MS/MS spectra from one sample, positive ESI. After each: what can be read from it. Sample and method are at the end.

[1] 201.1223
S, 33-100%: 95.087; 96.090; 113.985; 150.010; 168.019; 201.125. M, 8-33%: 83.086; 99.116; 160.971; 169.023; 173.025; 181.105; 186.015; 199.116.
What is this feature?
By mass alone: 99.116 C7H15+, 95.087 C7H11+, 83.086 C6H11+. RT = 367 s

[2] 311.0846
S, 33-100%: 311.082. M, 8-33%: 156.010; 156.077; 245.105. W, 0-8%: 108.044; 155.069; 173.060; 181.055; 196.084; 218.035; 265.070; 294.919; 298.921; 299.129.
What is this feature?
[M+H]+ of C12H14N4O4S; best candidate, uncertain: Sulfadimethoxine, COc1cc(NS(=O)(=O)c2ccc(N)cc2)nc(OC)n1. Estimated probability 0.58. RT = 207 s.
Candidates for C12H14N4O4S [M+H]+, with the chance of each: Sulfadimethoxine, COc1cc(NS(=O)(=O)c2ccc(N)cc2)nc(OC)n1, p=0.58; not listed, p=0.42
Annotated peaks: 108.044 = C6H6NO+; 156.077 = C6H10N3O2+; 245.105 = C12H13N4O2+ (loss of H2O2S); 311.082 = C12H15N4O4S+ (precursor)

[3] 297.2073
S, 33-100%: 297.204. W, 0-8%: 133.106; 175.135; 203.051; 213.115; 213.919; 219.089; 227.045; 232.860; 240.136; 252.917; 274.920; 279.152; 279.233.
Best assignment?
Best ion formula, uncertain: C15H30NaO4+. Another ion of the same compound would help confirm this. RT = 349 s

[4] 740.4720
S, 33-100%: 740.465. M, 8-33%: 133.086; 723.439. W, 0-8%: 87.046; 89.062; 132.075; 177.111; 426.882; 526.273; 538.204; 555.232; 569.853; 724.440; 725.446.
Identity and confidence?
[M+NH4]+ of C32H66O17; best candidate, uncertain: HO-PEG16-OH, OCCOCCOCCOCCOCCOCCOCCOCCOCCOCCOCCOCCOCCOCCOCCOCCO. A better scan would help confirm this. Estimated probability 0.54. RT = 190 s.
Candidates for C32H66O17 [M+NH4]+, with the chance of each: HO-PEG16-OH, OCCOCCOCCOCCOCCOCCOCCOCCOCCOCCOCCOCCOCCOCCOCCOCCO, p=0.54; not listed, p=0.46
Annotated peaks: 87.046 = C4H7O2+; 133.086 = C6H13O3+; 177.111 = C8H17O4+; 723.439 = C32H67O17+ (loss of NH3); 740.465 = C32H70NO17+ (precursor)

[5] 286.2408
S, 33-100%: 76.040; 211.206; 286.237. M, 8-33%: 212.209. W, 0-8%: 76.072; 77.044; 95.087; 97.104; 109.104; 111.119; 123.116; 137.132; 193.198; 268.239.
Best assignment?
Likely Gly-C14:0, CCCCCCCCCCCCCC(=O)NCC(=O)O or a close isomer (C16H31NO3, [M+H]+). Estimated probability 0.86. RT = 368 s.
Candidates for C16H31NO3 [M+H]+, with the chance of each: Gly-C14:0, CCCCCCCCCCCCCC(=O)NCC(=O)O, p=0.86; not listed, p=0.14
Annotated peaks: 76.040 = C2H6NO2+; 95.087 = C7H11+; 211.206 = C14H27O+ (loss of C2H5NO2); 286.237 = C16H32NO3+ (precursor)

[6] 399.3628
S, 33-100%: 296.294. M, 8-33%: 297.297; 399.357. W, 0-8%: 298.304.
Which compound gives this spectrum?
Likely pendecamaine, CCCCCCCCCCCCCCCC(=O)NCCC[N+](C)(C)CC(=O)[O-] or a close isomer (C23H46N2O3, [M+H]+). Estimated probability 0.80. RT = 350 s.
Candidates for C23H46N2O3 [M+H]+, with the chance of each: pendecamaine, CCCCCCCCCCCCCCCC(=O)NCCC[N+](C)(C)CC(=O)[O-], p=0.80; not listed, p=0.20
Annotated peaks: 296.294 = C19H38NO+; 399.357 = C23H47N2O3+ (precursor)

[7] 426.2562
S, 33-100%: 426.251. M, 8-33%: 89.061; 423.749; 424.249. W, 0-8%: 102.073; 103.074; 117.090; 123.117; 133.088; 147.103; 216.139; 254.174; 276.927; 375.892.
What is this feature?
By mass alone: 89.061 C4H9O2+. RT = 266 s

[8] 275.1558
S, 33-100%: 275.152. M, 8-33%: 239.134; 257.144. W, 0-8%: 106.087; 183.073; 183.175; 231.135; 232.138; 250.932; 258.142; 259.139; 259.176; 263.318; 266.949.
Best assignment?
Neutral losses: H2O to 257.144, 2 H2O to 239.134. By mass alone: 106.087 C4H12NO2+. RT = 377 s

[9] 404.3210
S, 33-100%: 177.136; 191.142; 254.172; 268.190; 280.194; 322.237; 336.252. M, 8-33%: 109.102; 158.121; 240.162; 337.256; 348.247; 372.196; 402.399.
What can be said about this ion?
Best ion formula, uncertain: C25H42NO3+. A better scan would help confirm this. Estimated probability 0.70. RT = 375 s.
Candidates for C25H41NO3 [M+H]+, with the chance of each: CC(C)(C)c1cc(CCCOC(=O)CNC2CCCCC2)cc(C(C)(C)C)c1O, p=0.24; not listed, p=0.76
Annotated peaks: 109.102 = C8H13+; 191.142 = C13H19O+; 240.162 = C13H22NO3+; 268.190 = C15H26NO3+; 280.194 = C16H26NO3+; 322.237 = C19H32NO3+ (loss of C6H10); 336.252 = C20H34NO3+ (loss of C5H8)

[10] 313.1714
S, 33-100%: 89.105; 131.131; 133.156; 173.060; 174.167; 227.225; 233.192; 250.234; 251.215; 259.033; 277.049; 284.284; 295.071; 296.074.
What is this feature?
By mass alone: 131.131 C5H15N4+. RT = 202 s

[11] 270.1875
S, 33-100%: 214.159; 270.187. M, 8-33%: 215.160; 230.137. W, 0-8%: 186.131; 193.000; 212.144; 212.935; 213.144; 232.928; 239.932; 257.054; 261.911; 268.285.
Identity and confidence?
Likely formula C18H23NO ([M+H]+, ion C18H24NO+). A better scan would help confirm this. Estimated probability 0.80. RT = 383 s.
Annotated peaks: 212.144 = C15H18N+ (loss of C3H6O); 214.159 = C15H20N+ (loss of C3H4O); 270.187 = C18H24NO+ (precursor)

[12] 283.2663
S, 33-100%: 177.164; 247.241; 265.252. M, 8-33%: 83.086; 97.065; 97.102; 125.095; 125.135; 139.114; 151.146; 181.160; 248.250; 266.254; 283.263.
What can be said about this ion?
Ion formula C18H35O2+; adduct and structure open. A better scan would help confirm this. Estimated probability 0.94. RT = 384 s.
Annotated peaks: 83.086 = C6H11+; 97.065 = C6H9O+; 97.102 = C7H13+; 125.095 = C8H13O+; 139.114 = C9H15O+; 151.146 = C11H19+; 181.160 = C12H21O+; 247.241 = C18H31+ (loss of 2 H2O); 265.252 = C18H33O+ (loss of H2O); 283.263 = C18H35O2+ (precursor)

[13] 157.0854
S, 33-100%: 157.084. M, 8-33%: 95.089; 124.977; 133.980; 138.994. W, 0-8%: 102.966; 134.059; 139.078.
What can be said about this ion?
Reads as inorganic or metal-containing ion. A better scan would help confirm this. Estimated probability 0.73. RT = 288 s

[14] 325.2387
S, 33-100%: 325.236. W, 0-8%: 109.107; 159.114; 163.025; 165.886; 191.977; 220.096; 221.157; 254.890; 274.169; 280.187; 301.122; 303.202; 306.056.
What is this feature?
Best ion formula, uncertain: C17H34NaO4+. Another ion of the same compound would help confirm this. RT = 393 s

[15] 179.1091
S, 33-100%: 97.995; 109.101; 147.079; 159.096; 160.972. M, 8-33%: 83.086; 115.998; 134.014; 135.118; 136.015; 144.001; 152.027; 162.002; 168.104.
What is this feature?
Neutral losses: CO2 to 135.118. By mass alone: 135.118 C10H15+. RT = 377 s

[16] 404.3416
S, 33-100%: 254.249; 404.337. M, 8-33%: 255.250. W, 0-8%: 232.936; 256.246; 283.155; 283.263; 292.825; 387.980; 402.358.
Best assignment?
Best ion formula, uncertain: C22H46NO5+. A better scan would help confirm this. Estimated probability 0.62. RT = 365 s.
Annotated peaks: 254.249 = C16H32NO+; 283.263 = C18H35O2+; 404.337 = C22H46NO5+ (precursor)

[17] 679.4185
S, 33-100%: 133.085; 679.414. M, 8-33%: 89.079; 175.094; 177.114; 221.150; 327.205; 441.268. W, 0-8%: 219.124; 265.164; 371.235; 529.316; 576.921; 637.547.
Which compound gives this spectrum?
[M+H]+ of C30H62O16, probably HO-PEG15-OH, OCCOCCOCCOCCOCCOCCOCCOCCOCCOCCOCCOCCOCCOCCOCCO. A better scan would help confirm this. Estimated probability 0.74. RT = 186 s.
Candidates for C30H62O16 [M+H]+, with the chance of each: HO-PEG15-OH, OCCOCCOCCOCCOCCOCCOCCOCCOCCOCCOCCOCCOCCOCCOCCO, p=0.74; not listed, p=0.26
Annotated peaks: 133.085 = C6H13O3+; 177.114 = C8H17O4+; 219.124 = C10H19O5+; 265.164 = C12H25O6+; 327.205 = C14H31O8+; 371.235 = C27H31O+; 441.268 = C20H41O10+; 529.316 = C24H49O12+; 679.414 = C30H63O16+ (precursor)

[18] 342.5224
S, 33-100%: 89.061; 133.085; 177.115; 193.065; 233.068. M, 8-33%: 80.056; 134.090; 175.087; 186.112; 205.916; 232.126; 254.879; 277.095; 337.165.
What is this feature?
By mass alone: 89.061 C4H9O2+. RT = 208 s

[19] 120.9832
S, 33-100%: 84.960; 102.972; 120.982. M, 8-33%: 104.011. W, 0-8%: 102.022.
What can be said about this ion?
Reads as inorganic or metal-containing ion. A better scan would help confirm this. Estimated probability 0.76. RT = 288 s

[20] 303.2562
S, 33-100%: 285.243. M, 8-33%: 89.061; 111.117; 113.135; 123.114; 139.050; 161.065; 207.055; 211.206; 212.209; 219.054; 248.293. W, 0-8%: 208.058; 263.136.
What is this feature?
A weak lead: MG 14:0, C17H34O4, [M+H]+. Estimated probability 0.58. RT = 386 s.
Annotated peaks: 111.117 = C8H15+; 211.206 = C14H27O+ (loss of C3H8O3); 285.243 = C17H33O3+ (loss of H2O)

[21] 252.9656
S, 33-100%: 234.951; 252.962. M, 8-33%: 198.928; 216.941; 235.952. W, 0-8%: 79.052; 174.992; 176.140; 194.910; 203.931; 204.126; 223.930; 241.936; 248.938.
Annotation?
Reads as inorganic or metal-containing ion. Estimated probability 0.80. RT = 251 s

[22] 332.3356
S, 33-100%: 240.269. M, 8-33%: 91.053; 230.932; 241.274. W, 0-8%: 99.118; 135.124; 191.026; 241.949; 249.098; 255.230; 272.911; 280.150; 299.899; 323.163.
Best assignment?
Benzyl-dimethyl-tetradecylammonium, CCCCCCCCCCCCCC[N+](C)(C)Cc1ccccc1 or a close isomer (C23H42N, [M]+). A better scan would help confirm this. Estimated probability 0.91. RT = 375 s.
Candidates, with the chance of each: Benzyl-dimethyl-tetradecylammonium, CCCCCCCCCCCCCC[N+](C)(C)Cc1ccccc1 as [M]+, p=0.39; Piptamine(antibiotic), CCCCCCCCCCCCCCCN(C)Cc1ccccc1 as [M+H]+, p=0.04; not listed, p=0.57
Annotated peaks: 91.053 = C7H7+; 99.118 = C7H15+; 240.269 = C16H34N+ (loss of C7H8)

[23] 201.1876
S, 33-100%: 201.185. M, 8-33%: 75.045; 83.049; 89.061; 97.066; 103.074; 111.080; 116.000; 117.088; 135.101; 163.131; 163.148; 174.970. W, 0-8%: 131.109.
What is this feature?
Ion formula C12H25O2+; adduct and structure open. A better scan would help confirm this. RT = 376 s

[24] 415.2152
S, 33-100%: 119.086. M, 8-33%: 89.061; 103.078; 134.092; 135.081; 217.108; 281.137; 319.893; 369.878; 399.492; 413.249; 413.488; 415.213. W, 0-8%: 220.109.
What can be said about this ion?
Likely formula C24H30O6 ([M+H]+, ion C24H31O6+). A better scan would help confirm this. Estimated probability 0.76. RT = 312 s.
Annotated peaks: 119.086 = C9H11+; 135.081 = C9H11O+; 217.108 = C10H17O5+; 281.137 = C15H21O5+; 415.213 = C24H31O6+ (precursor)

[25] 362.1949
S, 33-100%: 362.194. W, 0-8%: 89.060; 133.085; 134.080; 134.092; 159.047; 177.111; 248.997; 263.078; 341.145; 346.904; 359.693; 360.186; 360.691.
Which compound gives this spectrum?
By mass alone: 134.080 C5H12NO3+, 89.060 C4H9O2+. RT = 187 s

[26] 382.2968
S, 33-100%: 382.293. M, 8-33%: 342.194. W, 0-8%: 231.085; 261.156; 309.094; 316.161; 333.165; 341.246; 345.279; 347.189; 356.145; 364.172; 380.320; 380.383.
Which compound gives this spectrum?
Best ion formula, uncertain: C20H41NNaO4+. Another ion of the same compound would help confirm this. RT = 366 s

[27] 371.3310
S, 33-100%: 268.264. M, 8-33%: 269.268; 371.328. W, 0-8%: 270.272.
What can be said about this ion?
Best ion formula, uncertain: C21H43N2O3+. Estimated probability 0.77. RT = 313 s.
Annotated peaks: 268.264 = C17H34NO+; 371.328 = C21H43N2O3+ (precursor)

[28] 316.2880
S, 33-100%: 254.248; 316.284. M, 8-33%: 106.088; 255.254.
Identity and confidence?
Likely N-[2-(2-hydroxyethoxy)ethyl]tetradecanamide, CCCCCCCCCCCCCC(=O)NCCOCCO or a close isomer (C18H37NO3, [M+H]+). Estimated probability 0.79. RT = 363 s.
Candidates for C18H37NO3 [M+H]+, with the chance of each: N-[2-(2-hydroxyethoxy)ethyl]tetradecanamide, CCCCCCCCCCCCCC(=O)NCCOCCO, p=0.79; not listed, p=0.21
Annotated peaks: 106.088 = C4H12NO2+; 254.248 = C16H32NO+ (loss of C2H6O2); 316.284 = C18H38NO3+ (precursor)

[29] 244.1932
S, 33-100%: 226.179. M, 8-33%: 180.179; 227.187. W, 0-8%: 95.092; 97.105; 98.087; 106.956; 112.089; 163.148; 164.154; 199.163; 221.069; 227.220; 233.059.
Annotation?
Ion formula C13H26NO3+; adduct and structure open. A better scan would help confirm this. Estimated probability 0.90. RT = 245 s.
Annotated peaks: 163.148 = C12H19+ (loss of CH7NO3); 226.179 = C13H24NO2+ (loss of H2O)

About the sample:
Organism: Homo sapiens
Acquired on: maXis
Run details: clinical group: healthy; material: facial skin swab; extract: ethanol-water 1:1; method: C18 reverse phase, ESI positive, maXis
Project: Shiseido skin samples
Keywords: skin, beauty products
Repository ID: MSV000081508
